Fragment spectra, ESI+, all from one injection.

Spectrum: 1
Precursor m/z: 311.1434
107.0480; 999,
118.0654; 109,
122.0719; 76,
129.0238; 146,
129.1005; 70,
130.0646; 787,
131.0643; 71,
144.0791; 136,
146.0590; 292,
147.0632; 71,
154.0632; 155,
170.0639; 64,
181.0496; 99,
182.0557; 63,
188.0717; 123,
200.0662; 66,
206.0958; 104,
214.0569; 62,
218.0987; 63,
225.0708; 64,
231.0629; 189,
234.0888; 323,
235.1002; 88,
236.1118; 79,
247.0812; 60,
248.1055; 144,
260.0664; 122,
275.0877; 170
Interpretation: Ion formula probably C18H19N2O3+. This scan alone may not settle the call. Estimated probability 0.82. Retention 3.0 min.
Ranked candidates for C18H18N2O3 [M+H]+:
O=C(O)C(Cc1c[nH]c2ccccc12)NCc1ccc(O)cc1 (20%)
O=C(O)C(Cc1c[nH]c2ccccc12)NCc1ccccc1O (3%)
not listed (77%)
Peaks:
248.1055: C17H14NO+ (CH5NO2 lost)
234.0888: C16H12NO+ (C2H7NO2 lost)
206.0958: C15H12N+
188.0717: C11H10NO2+
154.0632: C11H8N+
146.0590: C9H8NO+
144.0791: C10H10N+
130.0646: C9H8N+
129.1005: C6H13N2O+
118.0654: C8H8N+
107.0480: C7H7O+

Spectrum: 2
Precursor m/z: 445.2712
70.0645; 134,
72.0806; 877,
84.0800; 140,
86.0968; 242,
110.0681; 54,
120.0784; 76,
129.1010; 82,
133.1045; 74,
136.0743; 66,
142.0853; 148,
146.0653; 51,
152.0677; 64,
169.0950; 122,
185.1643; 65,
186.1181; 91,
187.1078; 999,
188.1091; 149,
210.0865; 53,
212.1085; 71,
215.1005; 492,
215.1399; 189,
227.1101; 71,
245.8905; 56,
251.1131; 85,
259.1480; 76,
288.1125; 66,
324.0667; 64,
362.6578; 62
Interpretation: C20H37N4O7+; most likely C20H36N4O7 as [M+H]+. No structure assigned. This scan alone may not settle the call. Estimated probability 0.82. Retention 3.1 min.
Ranked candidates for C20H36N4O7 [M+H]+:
CC(C)CC(NC(=O)C(NC(=O)C(N)CC(=O)O)C(C)C)C(=O)NC(C(=O)O)C(C)C (in silico) (13%)
CCC(C)C(NC(=O)C(NC(=O)C(N)CC(=O)O)C(C)C)C(=O)NC(C(=O)O)C(C)C (in silico) (4%)
not listed (83%)
Peaks:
251.1131: C10H19O7+
215.1005: C9H15N2O4+
210.0865: C9H12N3O3+
187.1078: C8H15N2O3+
185.1643: C10H21N2O+
169.0950: C8H13N2O2+
142.0853: C7H12NO2+
136.0743: C8H10NO+
129.1010: C6H13N2O+
120.0784: C8H10N+
86.0968: C5H12N+
84.0800: C5H10N+
72.0806: C4H10N+
70.0645: C4H8N+

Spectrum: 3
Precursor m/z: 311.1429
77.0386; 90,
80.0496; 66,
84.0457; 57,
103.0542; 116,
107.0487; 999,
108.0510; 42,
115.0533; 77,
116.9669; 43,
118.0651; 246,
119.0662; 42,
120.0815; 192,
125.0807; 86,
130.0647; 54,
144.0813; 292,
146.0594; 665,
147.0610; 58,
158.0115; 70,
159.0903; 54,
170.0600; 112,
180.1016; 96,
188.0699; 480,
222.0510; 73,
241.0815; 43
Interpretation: C18H19N2O3+; most likely C18H18N2O3 as [M+H]+. No structure assigned. This scan alone may not settle the call. Estimated probability 0.88. Retention 3.5 min.
Ranked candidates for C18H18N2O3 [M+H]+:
O=C(O)C(Cc1c[nH]c2ccccc12)NCc1ccc(O)cc1 (27%)
not listed (73%)
Peaks:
188.0699: C11H10NO2+
180.1016: C10H14NO2+
170.0600: C11H8NO+
159.0903: C10H11N2+
146.0594: C9H8NO+
144.0813: C10H10N+
130.0647: C9H8N+
120.0815: C8H10N+
118.0651: C8H8N+
115.0533: C9H7+
107.0487: C7H7O+
103.0542: C8H7+
84.0457: C4H6NO+
80.0496: C5H6N+
77.0386: C6H5+

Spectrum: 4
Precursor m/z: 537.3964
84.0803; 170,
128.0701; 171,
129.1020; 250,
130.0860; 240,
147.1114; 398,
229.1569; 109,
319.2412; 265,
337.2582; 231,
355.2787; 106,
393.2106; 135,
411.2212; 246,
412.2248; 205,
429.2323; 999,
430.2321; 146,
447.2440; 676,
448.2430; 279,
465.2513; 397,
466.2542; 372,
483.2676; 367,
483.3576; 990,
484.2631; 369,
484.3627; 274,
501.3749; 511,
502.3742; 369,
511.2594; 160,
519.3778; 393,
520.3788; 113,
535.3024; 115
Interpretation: C30H53N2O6+; most likely C30H52N2O6 as [M+H]+. No structure assigned. Retention 4.3 min.

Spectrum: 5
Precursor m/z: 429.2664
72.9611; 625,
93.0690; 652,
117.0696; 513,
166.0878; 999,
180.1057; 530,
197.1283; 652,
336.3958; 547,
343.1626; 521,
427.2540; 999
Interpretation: Ion formula probably C24H38NaO5+. This scan alone may not settle the call. Retention 4.4 min.

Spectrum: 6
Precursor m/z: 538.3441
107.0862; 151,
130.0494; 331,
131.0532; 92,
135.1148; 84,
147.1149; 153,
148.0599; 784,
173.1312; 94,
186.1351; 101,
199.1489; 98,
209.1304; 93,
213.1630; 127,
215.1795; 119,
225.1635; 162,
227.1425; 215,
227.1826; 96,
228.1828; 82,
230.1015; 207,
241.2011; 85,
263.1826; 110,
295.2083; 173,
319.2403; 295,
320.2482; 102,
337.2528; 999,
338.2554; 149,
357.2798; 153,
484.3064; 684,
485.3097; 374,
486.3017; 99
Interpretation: Likely Glu-CA, CC(CCC(=O)NC(CCC(=O)O)C(=O)O)C1CCC2C3C(O)CC4CC(O)CCC4(C)C3CC(O)C12C or a close isomer (C29H47NO8, [M+H]+). This scan alone may not settle the call. Estimated probability 0.78. Retention 4.7 min.
Ranked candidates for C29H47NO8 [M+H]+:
Glu-CA, CC(CCC(=O)NC(CCC(=O)O)C(=O)O)C1CCC2C3C(O)CC4CC(O)CCC4(C)C3CC(O)C12C (30%)
not listed (70%)
Peaks:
486.3017: C25H44NO8+ (C4H4 lost)
485.3097: C26H45O8+ (C3H3N lost)
484.3064: C29H42NO5+ (3 H2O lost)
357.2798: C24H37O2+
337.2528: C17H37O6+
295.2083: C14H31O6+
263.1826: C13H27O5+
230.1015: C10H16NO5+
227.1425: C16H19O+
225.1635: C17H21+
215.1795: C16H23+
213.1630: C16H21+
209.1304: C16H17+
199.1489: C15H19+
173.1312: C13H17+
148.0599: C5H10NO4+
147.1149: C11H15+
135.1148: C10H15+
130.0494: C5H8NO3+
107.0862: C8H11+

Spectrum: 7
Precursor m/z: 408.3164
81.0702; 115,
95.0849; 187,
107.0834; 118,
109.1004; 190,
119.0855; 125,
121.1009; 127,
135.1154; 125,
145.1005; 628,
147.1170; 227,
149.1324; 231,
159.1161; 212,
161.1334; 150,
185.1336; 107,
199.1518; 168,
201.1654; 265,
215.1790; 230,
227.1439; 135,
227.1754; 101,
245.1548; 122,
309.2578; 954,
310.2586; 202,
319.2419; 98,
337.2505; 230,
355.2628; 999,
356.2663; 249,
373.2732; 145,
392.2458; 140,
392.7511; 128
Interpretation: [M+NH4]+ of C24H38O4; a weak lead is 12-Ketolithocholic acid, CC(CCC(=O)O)C1CCC2C3CCC4CC(O)CCC4(C)C3CC(=O)C12C or something close to it. This scan alone may not settle the call. Estimated probability 0.67. Retention 5.7 min.
Ranked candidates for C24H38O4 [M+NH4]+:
12-Ketolithocholic acid, CC(CCC(=O)O)C1CCC2C3CCC4CC(O)CCC4(C)C3CC(=O)C12C (42%)
7beta-Hydroxy-12-oxo-5beta-cholan-24-oic Acid, CC(CCC(=O)O)C1CCC2C3C(O)CC4CCCCC4(C)C3CC(=O)C12C (4%)
7alpha-hydroxy-3-oxo-5beta-cholan-24-oate, CC(CCC(=O)O)C1CCC2C3C(O)CC4CC(=O)CCC4(C)C3CCC12C (4%)
not listed (50%)
Peaks:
373.2732: C24H37O3+ (H2O + NH3 lost)
355.2628: C24H35O2+ (2 H2O + NH3 lost)
337.2505: C24H33O+ (H9NO3 lost)
319.2419: C24H31+ (H11NO4 lost)
309.2578: C23H33+ (CH9NO4 lost)
215.1790: C16H23+
185.1336: C14H17+
161.1334: C12H17+
159.1161: C12H15+
149.1324: C11H17+
147.1170: C11H15+
145.1005: C11H13+
135.1154: C10H15+
121.1009: C9H13+
119.0855: C9H11+
109.1004: C8H13+
107.0834: C8H11+
95.0849: C7H11+
81.0702: C6H9+

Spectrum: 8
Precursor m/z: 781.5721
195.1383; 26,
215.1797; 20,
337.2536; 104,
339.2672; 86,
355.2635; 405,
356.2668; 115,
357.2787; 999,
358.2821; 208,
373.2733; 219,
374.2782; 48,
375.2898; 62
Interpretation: Ion formula probably C48H77O8+. This scan alone may not settle the call. Estimated probability 0.65. Retention 6.0 min.
Ranked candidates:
7alpha-hydroxy-3-oxo-5beta-cholan-24-oate, CC(CCC(=O)O)C1CCC2C3C(O)CC4CC(=O)CCC4(C)C3CCC12C as [2M+H]+ (6%)
CC(CCC(=O)O)C1CCC2C3C(O)CC4CC(OC(=O)CCC(C)C5CCC6C7C(O)CC8CC(O)CCC8(C)C7CC(=O)C56C)CCC4(C)C3CCC12C as [M+H]+ (3%)
12alpha-hydroxy-3-oxo-5beta-cholan-24-oate, CC(CCC(=O)O)C1CCC2C3CCC4CC(=O)CCC4(C)C3CC(O)C12C as [2M+H]+ (3%)
not listed (88%)
Peaks:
375.2898: C24H39O3+
373.2733: C24H37O3+
357.2787: C24H37O2+
355.2635: C24H35O2+
339.2672: C24H35O+

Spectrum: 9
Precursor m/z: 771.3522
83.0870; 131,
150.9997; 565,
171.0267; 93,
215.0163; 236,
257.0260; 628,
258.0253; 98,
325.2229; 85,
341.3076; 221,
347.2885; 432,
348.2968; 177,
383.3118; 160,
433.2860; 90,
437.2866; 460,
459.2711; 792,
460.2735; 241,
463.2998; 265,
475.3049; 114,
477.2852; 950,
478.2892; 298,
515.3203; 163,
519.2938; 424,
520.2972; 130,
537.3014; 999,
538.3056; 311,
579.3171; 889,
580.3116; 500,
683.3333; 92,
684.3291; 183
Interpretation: Ion formula probably C35H56NaO17+. Estimated probability 0.69. Retention 8.1 min.
Peaks:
433.2860: C24H42NaO5+
325.2229: C15H33O7+
150.9997: C5H4NaO4+
83.0870: C6H11+

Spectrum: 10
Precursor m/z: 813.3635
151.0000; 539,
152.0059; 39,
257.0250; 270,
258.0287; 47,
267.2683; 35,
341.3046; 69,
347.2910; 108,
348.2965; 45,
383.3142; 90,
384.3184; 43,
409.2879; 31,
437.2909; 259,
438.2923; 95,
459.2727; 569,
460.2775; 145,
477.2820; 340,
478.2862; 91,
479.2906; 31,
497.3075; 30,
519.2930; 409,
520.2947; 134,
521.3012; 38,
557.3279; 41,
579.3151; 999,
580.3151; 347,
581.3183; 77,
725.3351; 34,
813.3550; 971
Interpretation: [M+Na]+ of C37H58O18; a weak lead is CCCCCCCCCCCCCCCCCC(=O)OCC(COC(=O)C(OC(C)=O)C(OC(C)=O)C(=O)O)OC(=O)C(OC(C)=O)C(OC(C)=O)C(=O)O or something close to it. Estimated probability 0.56. Retention 8.4 min.
Ranked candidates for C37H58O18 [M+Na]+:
CCCCCCCCCCCCCCCCCC(=O)OCC(COC(=O)C(OC(C)=O)C(OC(C)=O)C(=O)O)OC(=O)C(OC(C)=O)C(OC(C)=O)C(=O)O (56%)
not listed (44%)
Peaks:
813.3550: precursor
437.2909: C25H41O6+
341.3046: C21H41O3+

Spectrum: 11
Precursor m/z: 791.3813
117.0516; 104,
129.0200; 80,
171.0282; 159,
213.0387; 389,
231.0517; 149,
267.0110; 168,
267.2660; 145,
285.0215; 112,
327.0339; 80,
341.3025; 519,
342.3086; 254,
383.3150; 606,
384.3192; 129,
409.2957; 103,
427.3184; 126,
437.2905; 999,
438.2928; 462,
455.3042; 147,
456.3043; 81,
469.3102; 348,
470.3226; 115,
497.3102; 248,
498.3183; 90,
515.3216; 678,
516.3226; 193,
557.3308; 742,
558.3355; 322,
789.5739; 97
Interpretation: C37H59O18+; most likely C37H58O18 as [M+H]+. No structure assigned. Another ion of the same compound would help confirm this. Estimated probability 0.72. Retention 8.4 min.
Peaks:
557.3308: C29H49O10+
515.3216: C27H47O9+
497.3102: C27H45O8+
469.3102: C26H45O7+
437.2905: C25H41O6+
427.3184: C28H43O3+
409.2957: C24H41O5+
383.3150: C23H43O4+
341.3025: C21H41O3+
327.0339: C13H11O10+
285.0215: C11H9O9+
267.2660: C18H35O+
267.0110: C11H7O8+
213.0387: C9H9O6+
171.0282: C7H7O5+

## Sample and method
Organism: Homo sapiens
Instrument: maXis
Preparation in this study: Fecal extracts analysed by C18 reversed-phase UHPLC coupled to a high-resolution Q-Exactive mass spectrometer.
Material: feces
Clinical group: Crohn's disease
Data set: IBD Severity Part 2 Human Samples
Tags: Human, IBD, Fecal, Serum
Repository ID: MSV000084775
